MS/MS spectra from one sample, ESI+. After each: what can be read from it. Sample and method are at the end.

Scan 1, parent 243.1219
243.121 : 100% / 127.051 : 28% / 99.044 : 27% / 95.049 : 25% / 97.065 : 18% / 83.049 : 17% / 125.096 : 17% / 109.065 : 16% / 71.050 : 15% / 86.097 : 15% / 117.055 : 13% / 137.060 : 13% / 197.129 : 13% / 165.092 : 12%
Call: Neutral losses: C6H10O4 to 97.065. Small ions: 117.055 C5H9O3+, 109.065 C7H9O+, 99.044 C5H7O2+, 97.065 C6H9O+, 86.097 C5H12N+, 83.049 C5H7O+, 71.050 C4H7O+. Elutes at 0.6 min.

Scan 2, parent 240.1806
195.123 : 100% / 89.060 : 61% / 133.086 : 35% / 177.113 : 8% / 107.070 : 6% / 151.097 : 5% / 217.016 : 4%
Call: [M+NH4]+ of C10H22O5, probably 3,6,9,12-Tetraoxatetradecan-1-ol, CCOCCOCCOCCOCCO. Class: Organooxygen compounds. Elutes at 0.6 min.
Annotated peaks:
  195.123 C8H19O5+ (loss of C2H7N)
  177.113 C8H17O4+ (loss of C2H9NO)
  151.097 C6H15O4+ (piece *OCCOCCOCCO)
  107.070 C4H11O3+ (piece *OCCOCCO)
  89.060 C4H9O2+
Possible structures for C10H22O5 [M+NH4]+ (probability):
  72% 3,6,9,12-Tetraoxatetradecan-1-ol, CCOCCOCCOCCOCCO
  28% not listed

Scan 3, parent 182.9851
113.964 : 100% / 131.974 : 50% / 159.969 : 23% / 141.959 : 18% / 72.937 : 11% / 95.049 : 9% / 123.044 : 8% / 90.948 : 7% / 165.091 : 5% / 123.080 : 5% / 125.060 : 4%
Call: Reads as iron adduct ion (FeC5H7N2O2+). This scan alone may not settle the call. Elutes at 0.6 min.

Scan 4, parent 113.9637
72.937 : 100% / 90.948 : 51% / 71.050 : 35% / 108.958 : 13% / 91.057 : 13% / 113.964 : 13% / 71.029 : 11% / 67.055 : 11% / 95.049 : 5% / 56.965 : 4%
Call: Reads as iron adduct ion (FeC2H4NO+). Elutes at 0.6 min.

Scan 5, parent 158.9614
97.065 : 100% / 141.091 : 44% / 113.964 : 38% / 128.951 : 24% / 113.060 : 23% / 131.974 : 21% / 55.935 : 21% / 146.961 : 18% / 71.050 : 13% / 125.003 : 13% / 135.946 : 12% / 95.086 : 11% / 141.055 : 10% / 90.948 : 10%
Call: Likely inorganic or metal-containing ion. Elutes at 0.6 min.

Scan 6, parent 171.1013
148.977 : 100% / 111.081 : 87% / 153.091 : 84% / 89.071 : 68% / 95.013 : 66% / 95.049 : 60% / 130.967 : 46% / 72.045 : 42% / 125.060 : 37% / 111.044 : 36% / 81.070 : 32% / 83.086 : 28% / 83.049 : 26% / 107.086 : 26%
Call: Ion C9H15O3+, likely [M+H]+ of C9H14O3; structure open. Elutes at 0.6 min.
Annotated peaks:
  153.091 C9H13O2+ (loss of H2O)
  125.060 C7H9O2+ (loss of C2H6O)
  111.081 C7H11O+ (loss of C2H4O2)
  111.044 C6H7O2+ (loss of C3H8O)
  107.086 C8H11+ (loss of CH2O2 + H2O)
  95.049 C6H7O+ (loss of C3H8O2)
  83.086 C6H11+ (loss of C3H4O3)
  83.049 C5H7O+ (loss of C4H8O2)
  81.070 C6H9+ (loss of C3H6O3)

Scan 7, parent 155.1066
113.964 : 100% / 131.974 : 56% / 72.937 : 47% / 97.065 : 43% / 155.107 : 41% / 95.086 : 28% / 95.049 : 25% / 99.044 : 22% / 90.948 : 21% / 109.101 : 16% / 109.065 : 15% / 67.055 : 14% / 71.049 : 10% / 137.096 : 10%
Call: Ion C9H15O2+, likely [M+H]+ of C9H14O2; structure open. Elutes at 0.6 min.

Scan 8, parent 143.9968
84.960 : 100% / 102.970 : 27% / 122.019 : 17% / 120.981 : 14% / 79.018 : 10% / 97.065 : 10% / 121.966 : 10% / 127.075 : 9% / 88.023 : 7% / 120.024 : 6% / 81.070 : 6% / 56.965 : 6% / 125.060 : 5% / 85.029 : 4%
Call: Likely inorganic or metal-containing ion. Elutes at 0.6 min.

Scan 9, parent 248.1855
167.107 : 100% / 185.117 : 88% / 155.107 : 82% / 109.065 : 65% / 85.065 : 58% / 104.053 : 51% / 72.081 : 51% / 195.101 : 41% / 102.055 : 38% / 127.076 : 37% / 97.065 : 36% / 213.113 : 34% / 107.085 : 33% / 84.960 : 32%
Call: Best ion formula, uncertain: C12H26NO4+. Elutes at 0.6 min.
Annotated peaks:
  185.117 C10H17O3+ (loss of C2H9NO)
  167.107 C10H15O2+ (loss of C2H11NO2)
  155.107 C9H15O2+ (loss of C3H11NO2)
  127.076 C7H11O2+
  109.065 C7H9O+
  107.085 C8H11+
  97.065 C6H9O+
  85.065 C5H9O+

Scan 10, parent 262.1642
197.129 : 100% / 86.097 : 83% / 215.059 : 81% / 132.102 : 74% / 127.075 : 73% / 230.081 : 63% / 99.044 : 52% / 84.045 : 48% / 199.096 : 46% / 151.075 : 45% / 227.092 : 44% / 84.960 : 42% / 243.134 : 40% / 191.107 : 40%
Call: Ion formula C12H24NO5+; adduct and structure open. Elutes at 0.6 min.
Annotated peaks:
  199.096 C10H15O4+ (loss of C2H9NO)
  191.107 C12H15O2+ (loss of H9NO3)
  151.075 C9H11O2+
  127.075 C7H11O2+
  99.044 C5H7O2+

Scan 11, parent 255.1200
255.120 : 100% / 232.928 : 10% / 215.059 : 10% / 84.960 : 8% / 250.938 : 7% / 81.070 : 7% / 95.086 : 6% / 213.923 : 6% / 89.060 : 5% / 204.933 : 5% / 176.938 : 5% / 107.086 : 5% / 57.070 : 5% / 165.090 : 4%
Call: Ion C11H20NaO5+, likely [M+Na]+ of C11H20O5; structure open. Elutes at 0.6 min.

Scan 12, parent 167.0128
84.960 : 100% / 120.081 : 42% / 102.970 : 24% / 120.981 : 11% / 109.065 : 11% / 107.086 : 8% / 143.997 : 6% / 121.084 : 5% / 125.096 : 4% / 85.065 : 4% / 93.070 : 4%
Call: Reads as calcium adduct ion (CaC5H7N2O2+). This scan alone may not settle the call. Elutes at 0.6 min.

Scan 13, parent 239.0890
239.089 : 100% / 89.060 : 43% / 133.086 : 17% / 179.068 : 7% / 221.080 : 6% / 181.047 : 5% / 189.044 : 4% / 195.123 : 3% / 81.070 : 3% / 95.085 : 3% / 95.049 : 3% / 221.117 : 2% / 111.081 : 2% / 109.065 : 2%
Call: Ion C10H16NaO5+, likely [M+Na]+ of C10H16O5; structure open. Elutes at 0.6 min.
Annotated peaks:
  239.089 precursor
  221.080 C10H14NaO4+ (loss of H2O)
  181.047 C7H10NaO4+ (loss of C3H6O)
  179.068 C8H12NaO3+ (loss of C2H4O2)
  111.081 C7H11O+
  109.065 C7H9O+
  95.085 C7H11+
  95.049 C6H7O+
  89.060 C4H9O2+
  81.070 C6H9+

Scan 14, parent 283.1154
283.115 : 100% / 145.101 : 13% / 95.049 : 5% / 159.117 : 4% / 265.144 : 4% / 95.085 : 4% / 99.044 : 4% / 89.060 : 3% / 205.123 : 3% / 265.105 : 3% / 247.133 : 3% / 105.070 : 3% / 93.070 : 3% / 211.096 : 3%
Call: Best ion formula, uncertain: C12H20NaO6+. Elutes at 0.6 min.
Annotated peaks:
  283.115 precursor
  265.105 C12H18NaO5+ (loss of H2O)
  211.096 C11H15O4+ (loss of CH5NaO2)
  145.101 C11H13+
  105.070 C8H9+
  99.044 C5H7O2+
  95.085 C7H11+
  95.049 C6H7O+
  93.070 C7H9+
  89.060 C4H9O2+

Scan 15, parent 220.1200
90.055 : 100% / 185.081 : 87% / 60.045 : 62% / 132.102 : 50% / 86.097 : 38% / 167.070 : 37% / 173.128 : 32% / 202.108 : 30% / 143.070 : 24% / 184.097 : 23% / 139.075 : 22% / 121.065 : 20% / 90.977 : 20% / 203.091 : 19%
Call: Small ions: 143.070 C7H11O3+, 90.055 C3H8NO2+, 86.097 C5H12N+, 60.045 C2H6NO+. Elutes at 0.6 min.

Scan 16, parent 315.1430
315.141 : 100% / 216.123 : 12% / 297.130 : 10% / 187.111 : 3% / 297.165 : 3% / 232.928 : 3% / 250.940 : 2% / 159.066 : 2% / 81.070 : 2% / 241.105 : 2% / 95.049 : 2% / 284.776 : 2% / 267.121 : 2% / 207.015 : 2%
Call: Small ions: 81.070 C6H9+. Elutes at 0.7 min.

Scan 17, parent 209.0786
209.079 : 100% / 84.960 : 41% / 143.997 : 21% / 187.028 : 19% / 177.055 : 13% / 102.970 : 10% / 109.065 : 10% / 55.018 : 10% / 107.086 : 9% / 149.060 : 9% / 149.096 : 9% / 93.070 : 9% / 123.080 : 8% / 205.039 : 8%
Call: Ion formula C9H14NaO4+; adduct and structure open. This ion alone may not settle the call. Elutes at 0.7 min.

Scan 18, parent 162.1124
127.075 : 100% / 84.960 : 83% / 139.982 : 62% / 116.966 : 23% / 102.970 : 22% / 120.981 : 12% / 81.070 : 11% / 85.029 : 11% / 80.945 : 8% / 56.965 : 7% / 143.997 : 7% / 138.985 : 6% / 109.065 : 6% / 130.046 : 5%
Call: Ion C7H16NO3+, likely [M+NH4]+ of C7H12O3; structure open. Some main peaks are unassigned, so the spectrum may be mixed. Elutes at 0.7 min.

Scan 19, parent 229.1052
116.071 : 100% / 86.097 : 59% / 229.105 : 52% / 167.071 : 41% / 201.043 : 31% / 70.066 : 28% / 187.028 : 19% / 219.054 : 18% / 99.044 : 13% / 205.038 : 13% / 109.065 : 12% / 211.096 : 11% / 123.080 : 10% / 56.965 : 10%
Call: Neutral losses: H2O to 211.096. Small ions: 86.097 C5H12N+, 70.066 C4H8N+. Elutes at 0.7 min.

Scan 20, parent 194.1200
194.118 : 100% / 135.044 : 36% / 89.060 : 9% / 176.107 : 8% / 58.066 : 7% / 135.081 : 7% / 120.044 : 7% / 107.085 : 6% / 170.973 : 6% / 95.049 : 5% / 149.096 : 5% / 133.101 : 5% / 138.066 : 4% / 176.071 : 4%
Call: Small ions: 89.060 C4H9O2+, 58.066 C3H8N+. Elutes at 0.7 min.

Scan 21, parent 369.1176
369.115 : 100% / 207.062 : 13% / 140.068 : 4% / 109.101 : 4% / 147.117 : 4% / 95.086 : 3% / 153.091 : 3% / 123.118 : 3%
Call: Best ion formula, uncertain: C15H22NaO9+. This scan alone may not settle the call. Elutes at 0.7 min.
Annotated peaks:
  369.115 precursor
  207.062 C9H12NaO4+
  153.091 C9H13O2+
  147.117 C11H15+
  123.118 C9H15+
  109.101 C8H13+
  95.086 C7H11+

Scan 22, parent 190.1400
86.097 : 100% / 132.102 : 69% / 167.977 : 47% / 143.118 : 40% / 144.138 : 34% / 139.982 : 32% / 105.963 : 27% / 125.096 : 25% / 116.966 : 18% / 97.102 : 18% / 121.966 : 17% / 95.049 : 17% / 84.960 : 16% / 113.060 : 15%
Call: Not annotated. Elutes at 0.7 min.

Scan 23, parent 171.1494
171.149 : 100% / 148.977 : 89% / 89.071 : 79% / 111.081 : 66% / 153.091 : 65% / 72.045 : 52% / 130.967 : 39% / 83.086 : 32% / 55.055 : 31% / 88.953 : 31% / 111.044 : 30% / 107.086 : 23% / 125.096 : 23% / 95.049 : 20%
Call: Ion C9H19N2O+, likely [M+H]+ of C9H18N2O; structure open. This scan alone may not settle the call. Elutes at 0.7 min.
Annotated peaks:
  171.149 precursor
  111.081 C7H11O+ (loss of C2H8N2)
  107.086 C8H11+ (loss of CH8N2O)
  89.071 C3H9N2O+ (loss of C6H10)
  83.086 C6H11+ (loss of C3H8N2O)
  72.045 C3H6NO+ (loss of C6H13N)
  55.055 C4H7+
Possible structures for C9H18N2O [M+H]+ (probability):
  11% 3-Cyclohexyl-1,1-dimethylurea, CN(C)C(=O)NC1CCCCC1
  89% not listed

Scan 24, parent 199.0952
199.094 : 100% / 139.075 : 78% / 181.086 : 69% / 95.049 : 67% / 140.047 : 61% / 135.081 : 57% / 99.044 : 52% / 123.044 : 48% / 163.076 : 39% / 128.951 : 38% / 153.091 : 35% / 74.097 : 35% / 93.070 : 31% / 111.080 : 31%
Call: Neutral losses: H2O to 181.086, 2 H2O to 163.076, CH2O2 to 153.091, C2H4O2 to 139.075. Small ions: 93.070 C7H9+. Elutes at 0.7 min.

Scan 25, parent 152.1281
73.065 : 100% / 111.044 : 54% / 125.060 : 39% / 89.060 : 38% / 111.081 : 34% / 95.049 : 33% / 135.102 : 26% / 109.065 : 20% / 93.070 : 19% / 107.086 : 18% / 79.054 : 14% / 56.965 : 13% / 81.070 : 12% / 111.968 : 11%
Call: [M+NH4]+ of C6H14O3; best candidate, uncertain: 2-(2-Ethoxyethoxy)ethanol, CCOCCOCCO. Some main peaks are unassigned, so the spectrum may be mixed. Elutes at 0.7 min.

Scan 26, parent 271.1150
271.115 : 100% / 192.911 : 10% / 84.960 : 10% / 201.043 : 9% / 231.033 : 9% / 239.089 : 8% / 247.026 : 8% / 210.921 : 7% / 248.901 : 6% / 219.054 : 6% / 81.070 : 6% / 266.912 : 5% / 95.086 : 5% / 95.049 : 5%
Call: Ion C11H20NaO6+, likely [M+Na]+ of C11H20O6; structure open. Elutes at 0.7 min.

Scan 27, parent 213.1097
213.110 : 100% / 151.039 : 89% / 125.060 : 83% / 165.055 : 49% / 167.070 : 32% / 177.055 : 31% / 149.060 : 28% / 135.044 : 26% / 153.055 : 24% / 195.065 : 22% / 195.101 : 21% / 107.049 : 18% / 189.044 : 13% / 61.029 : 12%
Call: Best ion formula, uncertain: C9H18NaO4+. This spectrum alone may not be enough to confirm it. Some main peaks are unassigned, so the spectrum may be mixed. Elutes at 0.7 min.

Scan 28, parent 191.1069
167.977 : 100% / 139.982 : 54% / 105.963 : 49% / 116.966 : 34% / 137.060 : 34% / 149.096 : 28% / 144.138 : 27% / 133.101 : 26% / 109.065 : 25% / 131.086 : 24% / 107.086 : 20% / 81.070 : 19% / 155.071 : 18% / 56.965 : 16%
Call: Ion formula C12H15O2+; adduct and structure open. This scan alone may not settle the call. Some main peaks are unassigned, so the spectrum may be mixed. Elutes at 0.8 min.

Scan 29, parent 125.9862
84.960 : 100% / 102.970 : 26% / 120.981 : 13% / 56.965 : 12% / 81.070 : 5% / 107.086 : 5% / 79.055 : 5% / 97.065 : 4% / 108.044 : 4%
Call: Reads as calcium adduct ion (CaC3H4NO2+). Elutes at 0.8 min.

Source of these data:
Organism or sample type: Homo sapiens
Acquired on: Q Exactive
Method: C18 positive ESI, Q Exactive
Material: vagina
Extract: ethanol-water (9:1)
Clinical group: healthy
Project: Amerindians UrbanizationGradient
